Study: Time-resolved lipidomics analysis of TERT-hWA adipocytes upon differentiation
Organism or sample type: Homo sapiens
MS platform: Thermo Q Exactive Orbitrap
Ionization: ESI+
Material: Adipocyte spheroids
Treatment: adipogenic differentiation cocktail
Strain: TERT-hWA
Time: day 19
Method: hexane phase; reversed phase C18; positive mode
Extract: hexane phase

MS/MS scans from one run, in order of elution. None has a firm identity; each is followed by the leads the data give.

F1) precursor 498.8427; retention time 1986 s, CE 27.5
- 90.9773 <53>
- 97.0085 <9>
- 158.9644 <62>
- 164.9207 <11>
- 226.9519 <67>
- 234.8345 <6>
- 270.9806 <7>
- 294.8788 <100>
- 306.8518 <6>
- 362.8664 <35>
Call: Reads as inorganic or metal-containing ion. The spectrum may be mixed.

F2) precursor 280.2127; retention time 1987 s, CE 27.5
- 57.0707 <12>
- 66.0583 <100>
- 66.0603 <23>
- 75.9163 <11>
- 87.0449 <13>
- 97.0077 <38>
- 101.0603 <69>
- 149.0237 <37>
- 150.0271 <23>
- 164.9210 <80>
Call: Small ions: 57.0707 C4H9+. The spectrum may be mixed.

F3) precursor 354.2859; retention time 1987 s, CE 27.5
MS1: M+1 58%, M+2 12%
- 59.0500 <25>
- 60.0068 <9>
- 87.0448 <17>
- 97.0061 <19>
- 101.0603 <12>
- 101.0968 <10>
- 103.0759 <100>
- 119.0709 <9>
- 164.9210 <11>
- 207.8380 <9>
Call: Small ions: 119.0709 C5H11O3+, 103.0759 C5H11O2+, 101.0968 C6H13O+, 101.0603 C5H9O2+, 87.0448 C4H7O2+.

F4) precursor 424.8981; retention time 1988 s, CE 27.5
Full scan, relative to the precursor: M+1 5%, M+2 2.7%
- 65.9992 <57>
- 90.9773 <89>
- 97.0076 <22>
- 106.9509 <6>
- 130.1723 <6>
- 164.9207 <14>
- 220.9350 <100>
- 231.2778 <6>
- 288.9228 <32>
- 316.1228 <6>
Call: Reads as inorganic or metal-containing ion.

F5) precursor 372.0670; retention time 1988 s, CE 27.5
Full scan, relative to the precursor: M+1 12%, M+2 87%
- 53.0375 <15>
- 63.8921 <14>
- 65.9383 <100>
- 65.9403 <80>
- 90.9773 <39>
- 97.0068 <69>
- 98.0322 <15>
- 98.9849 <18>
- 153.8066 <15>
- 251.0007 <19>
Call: Reads as inorganic or metal-containing ion.

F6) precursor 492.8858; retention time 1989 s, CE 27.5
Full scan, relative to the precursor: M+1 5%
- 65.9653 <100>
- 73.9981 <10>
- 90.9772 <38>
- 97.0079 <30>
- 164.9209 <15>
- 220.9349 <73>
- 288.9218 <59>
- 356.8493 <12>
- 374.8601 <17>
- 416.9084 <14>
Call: Reads as inorganic or metal-containing ion.

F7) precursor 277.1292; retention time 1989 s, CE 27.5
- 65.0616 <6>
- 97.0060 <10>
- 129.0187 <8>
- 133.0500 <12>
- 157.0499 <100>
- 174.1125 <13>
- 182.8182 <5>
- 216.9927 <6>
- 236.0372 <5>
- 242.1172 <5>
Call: Likely Triethyl citrate, CCOC(=O)CC(O)(CC(=O)OCC)C(=O)OCC (C12H20O7, [M+H]+). Likely class: Carboxylic acids and derivatives. A better scan would help confirm this. The spectrum may be mixed.
Peaks:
129.0187: C5H5O4+
133.0500: C5H9O4+
157.0499: C7H9O4+
Possible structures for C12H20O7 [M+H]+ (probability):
Triethyl citrate, CCOC(=O)CC(O)(CC(=O)OCC)C(=O)OCC 0.82
other 0.18

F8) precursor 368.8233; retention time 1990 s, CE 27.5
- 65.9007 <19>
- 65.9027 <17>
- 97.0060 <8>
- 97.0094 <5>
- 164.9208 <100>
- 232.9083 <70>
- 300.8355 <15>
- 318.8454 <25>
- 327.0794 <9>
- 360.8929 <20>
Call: Reads as inorganic or metal-containing ion. The spectrum may be mixed.

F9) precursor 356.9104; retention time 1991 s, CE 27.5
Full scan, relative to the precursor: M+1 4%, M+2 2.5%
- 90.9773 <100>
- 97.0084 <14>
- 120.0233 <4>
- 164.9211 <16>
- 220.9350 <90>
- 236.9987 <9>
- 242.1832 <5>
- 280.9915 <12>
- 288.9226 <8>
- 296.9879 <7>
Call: Reads as inorganic or metal-containing ion. A better scan would help confirm this.

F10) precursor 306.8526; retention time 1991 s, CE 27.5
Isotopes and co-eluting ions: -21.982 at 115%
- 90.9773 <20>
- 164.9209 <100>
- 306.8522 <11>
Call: Reads as inorganic or metal-containing ion.

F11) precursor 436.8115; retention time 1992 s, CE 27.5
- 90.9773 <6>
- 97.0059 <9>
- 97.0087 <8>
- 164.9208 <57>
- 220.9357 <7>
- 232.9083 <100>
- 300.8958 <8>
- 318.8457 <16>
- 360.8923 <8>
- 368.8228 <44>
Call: Reads as inorganic or metal-containing ion. The spectrum may be mixed.

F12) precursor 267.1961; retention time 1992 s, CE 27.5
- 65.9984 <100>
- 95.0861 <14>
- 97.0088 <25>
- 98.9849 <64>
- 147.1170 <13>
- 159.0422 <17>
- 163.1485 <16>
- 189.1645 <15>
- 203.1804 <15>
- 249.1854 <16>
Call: Ion formula probably C16H27O3+. A better scan would help confirm this. Much of the strong signal is not assigned to this ion. The spectrum may be mixed.

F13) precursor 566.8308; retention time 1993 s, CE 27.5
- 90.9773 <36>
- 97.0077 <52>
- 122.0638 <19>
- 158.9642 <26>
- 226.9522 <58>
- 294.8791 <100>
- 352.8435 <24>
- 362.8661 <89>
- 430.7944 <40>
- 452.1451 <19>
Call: Reads as inorganic or metal-containing ion. The spectrum may be mixed.

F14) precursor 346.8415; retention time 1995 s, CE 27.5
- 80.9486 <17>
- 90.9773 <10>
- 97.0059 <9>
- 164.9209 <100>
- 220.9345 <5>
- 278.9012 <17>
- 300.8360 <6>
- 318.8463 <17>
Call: Reads as inorganic or metal-containing ion. The spectrum may be mixed.

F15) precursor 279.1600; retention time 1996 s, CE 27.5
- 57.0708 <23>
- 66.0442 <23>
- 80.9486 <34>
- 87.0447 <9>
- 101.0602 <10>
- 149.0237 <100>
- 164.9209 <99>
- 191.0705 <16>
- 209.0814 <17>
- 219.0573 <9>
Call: Ion formula probably C16H23O4+. Likely class: Benzene and substituted derivatives. The spectrum may be mixed.
Peaks:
57.0708: C4H9+
87.0447: C4H7O2+
101.0602: C5H9O2+
149.0237: C8H5O3+
191.0705: C11H11O3+ loss of C5H12O
209.0814: C11H13O4+ loss of C5H10

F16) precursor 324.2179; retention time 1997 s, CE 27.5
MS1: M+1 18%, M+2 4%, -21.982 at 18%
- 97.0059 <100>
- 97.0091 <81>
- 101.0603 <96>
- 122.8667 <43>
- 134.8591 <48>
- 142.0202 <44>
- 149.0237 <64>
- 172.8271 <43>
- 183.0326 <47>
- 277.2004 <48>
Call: The ion is C18H30NO4+. A better scan would help confirm this. Much of the strong signal is not assigned to this ion.

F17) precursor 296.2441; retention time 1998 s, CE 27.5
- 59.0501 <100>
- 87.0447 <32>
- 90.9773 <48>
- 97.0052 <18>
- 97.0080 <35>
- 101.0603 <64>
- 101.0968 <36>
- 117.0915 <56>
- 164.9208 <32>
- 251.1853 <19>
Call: Ion formula probably C14H34NO5+. The call may need more than this one scan. The spectrum may be mixed.
Peaks:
59.0501: C3H7O+
87.0447: C4H7O2+
101.0603: C5H9O2+
101.0968: C6H13O+
117.0915: C6H13O2+
Possible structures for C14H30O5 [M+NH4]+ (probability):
1-[2-[2-[2-(2-ethoxyethoxy)ethoxy]ethoxy]ethoxy]butane, CCCCOCCOCCOCCOCCOCC 0.31
other 0.69

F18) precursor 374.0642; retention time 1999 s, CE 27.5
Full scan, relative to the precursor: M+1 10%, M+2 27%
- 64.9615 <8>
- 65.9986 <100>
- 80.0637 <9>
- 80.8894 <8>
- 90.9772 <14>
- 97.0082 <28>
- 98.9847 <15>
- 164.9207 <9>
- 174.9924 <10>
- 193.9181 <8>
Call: Reads as inorganic or metal-containing ion. A better scan would help confirm this.

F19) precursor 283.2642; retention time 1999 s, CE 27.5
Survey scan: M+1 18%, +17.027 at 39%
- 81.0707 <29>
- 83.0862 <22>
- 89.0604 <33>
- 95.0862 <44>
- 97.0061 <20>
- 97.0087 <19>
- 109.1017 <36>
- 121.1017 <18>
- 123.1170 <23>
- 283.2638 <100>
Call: Likely formula C18H34O2 ([M+H]+, ion C18H35O2+).
Peaks:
81.0707: C6H9+
83.0862: C6H11+
95.0862: C7H11+
109.1017: C8H13+
121.1017: C9H13+
123.1170: C9H15+
283.2638: precursor

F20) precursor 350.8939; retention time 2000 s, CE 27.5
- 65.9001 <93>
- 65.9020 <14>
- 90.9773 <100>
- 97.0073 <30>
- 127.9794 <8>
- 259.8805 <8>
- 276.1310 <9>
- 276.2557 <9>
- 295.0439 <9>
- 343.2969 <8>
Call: Reads as inorganic or metal-containing ion.

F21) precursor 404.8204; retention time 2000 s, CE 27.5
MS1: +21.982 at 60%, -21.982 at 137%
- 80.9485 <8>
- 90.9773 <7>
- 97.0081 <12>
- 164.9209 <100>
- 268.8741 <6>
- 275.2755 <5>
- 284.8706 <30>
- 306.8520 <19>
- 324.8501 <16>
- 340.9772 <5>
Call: Reads as inorganic or metal-containing ion.

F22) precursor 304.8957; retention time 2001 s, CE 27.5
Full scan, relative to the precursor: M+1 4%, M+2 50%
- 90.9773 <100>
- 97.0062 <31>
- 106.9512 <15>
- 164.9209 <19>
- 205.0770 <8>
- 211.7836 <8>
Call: Reads as inorganic or metal-containing ion. A better scan would help confirm this.

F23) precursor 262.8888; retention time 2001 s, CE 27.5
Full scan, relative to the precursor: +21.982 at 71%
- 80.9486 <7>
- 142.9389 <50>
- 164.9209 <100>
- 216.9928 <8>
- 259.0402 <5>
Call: Reads as inorganic or metal-containing ion.

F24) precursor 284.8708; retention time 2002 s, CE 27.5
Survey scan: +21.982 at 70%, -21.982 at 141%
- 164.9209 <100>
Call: Reads as inorganic or metal-containing ion.

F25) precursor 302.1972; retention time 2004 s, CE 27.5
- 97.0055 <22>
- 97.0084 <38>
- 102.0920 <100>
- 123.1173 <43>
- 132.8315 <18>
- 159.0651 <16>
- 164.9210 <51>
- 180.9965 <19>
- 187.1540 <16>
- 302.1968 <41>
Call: Small ions: 123.1173 C9H15+, 102.0920 C5H12NO+. The spectrum may be mixed.

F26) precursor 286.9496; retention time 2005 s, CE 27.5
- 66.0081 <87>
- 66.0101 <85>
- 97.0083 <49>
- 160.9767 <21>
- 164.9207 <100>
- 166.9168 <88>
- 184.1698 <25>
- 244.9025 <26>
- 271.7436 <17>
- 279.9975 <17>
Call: Reads as inorganic or metal-containing ion. A better scan would help confirm this. The spectrum may be mixed.

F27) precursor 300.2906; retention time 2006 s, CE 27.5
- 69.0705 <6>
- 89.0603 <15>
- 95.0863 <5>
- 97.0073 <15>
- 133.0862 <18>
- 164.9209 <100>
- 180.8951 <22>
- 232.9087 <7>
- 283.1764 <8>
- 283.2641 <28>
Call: Ion formula probably C18H38NO2+. Much of the strong signal is not assigned to this ion. The spectrum may be mixed.

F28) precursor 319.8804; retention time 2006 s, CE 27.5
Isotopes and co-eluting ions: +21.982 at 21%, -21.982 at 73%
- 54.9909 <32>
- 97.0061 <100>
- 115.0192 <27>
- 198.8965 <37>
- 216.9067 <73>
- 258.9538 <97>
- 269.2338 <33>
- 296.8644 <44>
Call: Reads as inorganic or metal-containing ion.

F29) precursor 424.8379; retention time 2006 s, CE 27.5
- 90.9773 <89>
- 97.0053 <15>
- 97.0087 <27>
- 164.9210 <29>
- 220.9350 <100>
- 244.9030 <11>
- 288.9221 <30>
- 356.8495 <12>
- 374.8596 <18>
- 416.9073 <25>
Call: Reads as inorganic or metal-containing ion. The spectrum may be mixed.

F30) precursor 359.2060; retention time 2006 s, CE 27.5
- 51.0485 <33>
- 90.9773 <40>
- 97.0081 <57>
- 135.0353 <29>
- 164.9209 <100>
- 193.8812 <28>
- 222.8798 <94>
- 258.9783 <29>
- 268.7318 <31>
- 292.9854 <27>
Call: Ion formula probably C21H28NO4+. The selected precursor is its M+1 isotope peak. The spectrum may be mixed.
